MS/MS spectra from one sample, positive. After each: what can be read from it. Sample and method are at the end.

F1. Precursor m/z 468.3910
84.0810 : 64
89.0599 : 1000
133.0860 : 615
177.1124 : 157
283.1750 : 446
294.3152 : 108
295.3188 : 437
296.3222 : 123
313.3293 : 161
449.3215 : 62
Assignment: Likely formula C24H50O7 ([M+NH4]+, ion C24H54NO7+). Likely class: Organooxygen compounds. RT = 7.0 min.
Annotated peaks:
- 283.1750: C12H27O7+ loss of C12H27N
Candidates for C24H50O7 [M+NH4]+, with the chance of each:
- 0.15 Hexaethylene glycol monododecyl ether, CCCCCCCCCCCCOCCOCCOCCOCCOCCOCCO
- 0.05 CCCCCCCCCCC(C)OCCOCCOCCOCCOCCOCCO (in silico)
- 0.04 CCCCCCCC(CCCC)OCCOCCOCCOCCOCCOCCO
- 0.76 none of these

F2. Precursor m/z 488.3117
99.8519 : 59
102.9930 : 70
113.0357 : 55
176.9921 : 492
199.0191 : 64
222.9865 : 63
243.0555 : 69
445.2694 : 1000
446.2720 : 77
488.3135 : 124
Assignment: A weak lead: LPE O-18:1, C23H48NO6P, [M+Na]+. RT = 7.0 min.
Annotated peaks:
- 176.9921: C3H7NaO5P+
- 445.2694: C21H43NaO6P+ loss of C2H5N
- 488.3135: precursor

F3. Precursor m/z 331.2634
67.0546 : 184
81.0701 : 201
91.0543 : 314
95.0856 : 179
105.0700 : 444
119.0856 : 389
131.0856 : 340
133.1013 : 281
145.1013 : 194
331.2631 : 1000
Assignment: Likely formula C22H34O2 ([M+H]+, ion C22H35O2+). Likely class: Fatty Acyls. RT = 7.0 min.
Annotated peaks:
- 67.0546: C5H7+
- 81.0701: C6H9+
- 91.0543: C7H7+
- 95.0856: C7H11+
- 105.0700: C8H9+
- 119.0856: C9H11+
- 131.0856: C10H11+
- 133.1013: C10H13+ loss of C12H22O2
- 145.1013: C11H13+ loss of C11H22O2
- 331.2631: precursor

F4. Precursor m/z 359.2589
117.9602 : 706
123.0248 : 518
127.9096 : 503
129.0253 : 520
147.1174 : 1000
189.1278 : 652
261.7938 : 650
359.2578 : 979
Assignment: Likely formula C23H34O3 ([M+H]+, ion C23H35O3+). RT = 7.0 min

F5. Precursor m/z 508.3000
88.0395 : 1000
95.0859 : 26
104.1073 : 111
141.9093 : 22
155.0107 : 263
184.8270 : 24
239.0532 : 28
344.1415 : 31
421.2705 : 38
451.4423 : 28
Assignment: Small ions: 104.1073 C5H14NO+, 88.0395 C3H6NO2+. No confident formula. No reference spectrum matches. RT = 7.0 min

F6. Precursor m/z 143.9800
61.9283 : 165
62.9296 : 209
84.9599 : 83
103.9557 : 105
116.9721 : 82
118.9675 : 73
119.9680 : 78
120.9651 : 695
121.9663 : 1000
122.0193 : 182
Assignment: Reads as inorganic or metal-containing ion. RT = 7.0 min

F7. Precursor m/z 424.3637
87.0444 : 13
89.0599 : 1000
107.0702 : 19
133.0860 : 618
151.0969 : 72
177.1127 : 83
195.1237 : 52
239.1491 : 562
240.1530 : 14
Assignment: [M+NH4]+ of C22H46O6; probably Laureth-5, CCCCCCCCCCCCOCCOCCOCCOCCOCCO or a near isomer. Likely class: Organooxygen compounds. RT = 7.0 min.
Annotated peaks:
- 151.0969: C6H15O4+
- 195.1237: C8H19O5+
- 239.1491: C10H23O6+ loss of C12H27N
Candidates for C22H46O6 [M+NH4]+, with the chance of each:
- 0.49 Laureth-5, CCCCCCCCCCCCOCCOCCOCCOCCOCCO
- 0.17 CCCCCCCCCCC(C)OCCOCCOCCOCCOCCO
- 0.09 CCCCCCCCCC(CC)OCCOCCOCCOCCOCCO
- 0.04 CCCCCCCC(CCCC)OCCOCCOCCOCCOCCO
- 0.21 none of these

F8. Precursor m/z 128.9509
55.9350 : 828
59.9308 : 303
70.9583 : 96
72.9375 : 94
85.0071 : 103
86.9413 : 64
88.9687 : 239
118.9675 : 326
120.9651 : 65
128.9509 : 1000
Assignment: Reads as inorganic or metal-containing ion. RT = 7.0 min

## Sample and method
Organism: Mus musculus
Instrument: Q Exactive
Preparation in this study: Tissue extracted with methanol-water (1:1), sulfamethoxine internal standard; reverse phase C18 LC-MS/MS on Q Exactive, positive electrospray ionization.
Material: uterus
Extract: methanol-water (1:1)
Sex: female
Method: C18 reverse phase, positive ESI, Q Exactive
Study: ABX 3D Mouse Plates 17-21
